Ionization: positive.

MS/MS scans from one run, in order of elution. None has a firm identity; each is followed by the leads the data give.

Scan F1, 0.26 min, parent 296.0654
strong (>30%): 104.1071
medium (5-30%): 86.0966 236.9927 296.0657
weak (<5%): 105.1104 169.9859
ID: [M+K]+ of C8H20NO6P, probably Glycero-3-phosphocholine, C[N+](C)(C)CCOP(=O)([O-])OCC(O)CO. Estimated probability 0.87.
Peak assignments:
  86.0966 = C5H12N+
  104.1071 = C5H14NO+ choline
  236.9927 = C5H11KO6P+ (*CCOP(=O)([O-])OCC(O)CO)
  296.0657 = C8H20KNO6P+ (precursor)
Ranked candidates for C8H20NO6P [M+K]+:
  Glycero-3-phosphocholine, C[N+](C)(C)CCOP(=O)([O-])OCC(O)CO, p=0.87
  none of these, p=0.13

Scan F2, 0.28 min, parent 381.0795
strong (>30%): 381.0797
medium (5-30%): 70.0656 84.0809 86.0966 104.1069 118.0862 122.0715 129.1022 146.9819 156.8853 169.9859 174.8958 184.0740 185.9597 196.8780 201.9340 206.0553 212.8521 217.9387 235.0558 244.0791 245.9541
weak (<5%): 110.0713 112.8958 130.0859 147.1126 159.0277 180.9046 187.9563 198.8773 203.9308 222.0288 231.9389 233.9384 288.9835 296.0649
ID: Reads as inorganic or metal-containing ion. Estimated probability 0.80.

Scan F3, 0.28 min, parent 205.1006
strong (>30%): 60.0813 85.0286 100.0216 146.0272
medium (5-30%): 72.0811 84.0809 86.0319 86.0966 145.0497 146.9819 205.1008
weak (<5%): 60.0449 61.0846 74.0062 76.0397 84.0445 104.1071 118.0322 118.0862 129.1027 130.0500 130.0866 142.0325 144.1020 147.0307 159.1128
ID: Mass differences fit C3H9N to 146.0272. Low-mass fragments fit 86.0966 C5H12N+, 85.0286 C4H5O2+, 84.0809 C5H10N+, 72.0811 C4H10N+, 60.0813 C3H10N+. Often a marker: 85.0286 (the acylcarnitine marker); isomers are possible. Ranked ion formulas (unconfirmed): C8H17N2O2S+ 0.43. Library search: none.

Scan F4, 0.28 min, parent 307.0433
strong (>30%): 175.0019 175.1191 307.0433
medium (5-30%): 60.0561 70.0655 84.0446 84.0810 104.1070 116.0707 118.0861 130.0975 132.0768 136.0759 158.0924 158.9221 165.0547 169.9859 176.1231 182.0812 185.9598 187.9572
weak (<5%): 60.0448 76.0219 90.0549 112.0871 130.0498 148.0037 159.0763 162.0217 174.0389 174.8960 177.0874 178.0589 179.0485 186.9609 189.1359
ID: Mass differences fit C5H8O4 to 175.0019. Low-mass fragments fit 158.0924 C6H12N3O2+, 116.0707 C5H10NO2+, 104.1070 C5H14NO+, 84.0810 C5H10N+, 84.0446 C4H6NO+, 70.0655 C4H8N+. Often a marker: 104.1070 (choline), 70.0655 (proline immonium); isomers are possible. No formula scored well. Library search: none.

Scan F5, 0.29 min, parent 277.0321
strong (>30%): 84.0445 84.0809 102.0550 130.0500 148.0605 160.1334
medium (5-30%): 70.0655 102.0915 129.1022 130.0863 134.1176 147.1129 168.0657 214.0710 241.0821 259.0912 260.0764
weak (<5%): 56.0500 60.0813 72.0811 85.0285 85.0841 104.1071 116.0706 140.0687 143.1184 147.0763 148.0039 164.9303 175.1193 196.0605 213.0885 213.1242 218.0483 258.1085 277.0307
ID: Low-mass fragments fit 130.0500 C5H8NO3+, 102.0550 C4H8NO2+, 84.0445 C4H6NO+, 70.0655 C4H8N+. Often a marker: 84.0445 (glutamate or glutamine fragment); isomers are possible. No formula scored well. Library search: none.

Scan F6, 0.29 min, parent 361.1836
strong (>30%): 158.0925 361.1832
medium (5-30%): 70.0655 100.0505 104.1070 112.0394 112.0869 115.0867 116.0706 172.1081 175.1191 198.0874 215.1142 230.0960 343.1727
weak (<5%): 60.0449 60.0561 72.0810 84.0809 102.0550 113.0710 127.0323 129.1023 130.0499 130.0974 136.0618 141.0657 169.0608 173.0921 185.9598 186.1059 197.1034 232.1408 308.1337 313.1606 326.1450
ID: Ion formula probably C13H25N6O6+. Estimated probability 0.69.
Peak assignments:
  60.0449 = C2H6NO+
  70.0655 = C4H8N+
  72.0810 = C4H10N+
  84.0809 = C5H10N+
  100.0505 = C3H6N3O+
  102.0550 = C4H8NO2+
  104.1070 = C5H14NO+
  112.0394 = C5H6NO2+
  112.0869 = C5H10N3+
  113.0710 = C5H9N2O+
  115.0867 = C5H11N2O+
  116.0706 = C5H10NO2+
  129.1023 = C6H13N2O+
  130.0499 = C5H8NO3+
  130.0974 = C5H12N3O+
  136.0618 = C5H6N5+
  141.0657 = C6H9N2O2+
  158.0925 = C6H12N3O2+
  169.0608 = C7H9N2O3+
  172.1081 = C7H14N3O2+
  173.0921 = C7H13N2O3+
  175.1191 = C6H15N4O2+
  197.1034 = C8H13N4O2+
  198.0874 = C8H12N3O3+
  215.1142 = C8H15N4O3+
  232.1408 = C8H18N5O3+
  313.1606 = C12H21N6O4+ (CH4O2 lost)
  326.1450 = C13H20N5O5+ (H2O + NH3 lost)
  343.1727 = C13H23N6O5+ (H2O lost)
  361.1832 = C13H25N6O6+ (precursor)

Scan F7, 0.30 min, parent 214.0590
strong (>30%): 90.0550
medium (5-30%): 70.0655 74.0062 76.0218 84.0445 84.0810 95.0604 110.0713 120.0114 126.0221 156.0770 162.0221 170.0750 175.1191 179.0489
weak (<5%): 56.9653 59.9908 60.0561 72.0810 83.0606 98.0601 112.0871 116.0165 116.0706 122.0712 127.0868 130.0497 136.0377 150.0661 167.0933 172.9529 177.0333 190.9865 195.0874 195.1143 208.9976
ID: Ion formula probably C6H13KN3O3+. A better scan would help confirm this. Estimated probability 0.74.
Peak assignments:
  70.0655 = C4H8N+
  72.0810 = C4H10N+
  84.0445 = C4H6NO+
  84.0810 = C5H10N+
  90.0550 = C3H8NO2+
  95.0604 = C5H7N2+
  110.0713 = C5H8N3+
  130.0497 = C5H8NO3+ (CH5KN2 lost)
  156.0770 = C6H10N3O2+ (H3KO lost)
Ranked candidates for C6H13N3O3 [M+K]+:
  Citrulline, NC(=O)NCCCC(N)C(=O)O, p=0.18
  none of these, p=0.82

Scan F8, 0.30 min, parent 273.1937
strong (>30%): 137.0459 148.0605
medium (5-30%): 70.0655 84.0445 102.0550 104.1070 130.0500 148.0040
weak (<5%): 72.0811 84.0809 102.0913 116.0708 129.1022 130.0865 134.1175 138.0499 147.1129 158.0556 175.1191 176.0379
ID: Low-mass fragments fit 130.0500 C5H8NO3+, 104.1070 C5H14NO+, 102.0550 C4H8NO2+, 84.0445 C4H6NO+, 70.0655 C4H8N+. No formula scored well. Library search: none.
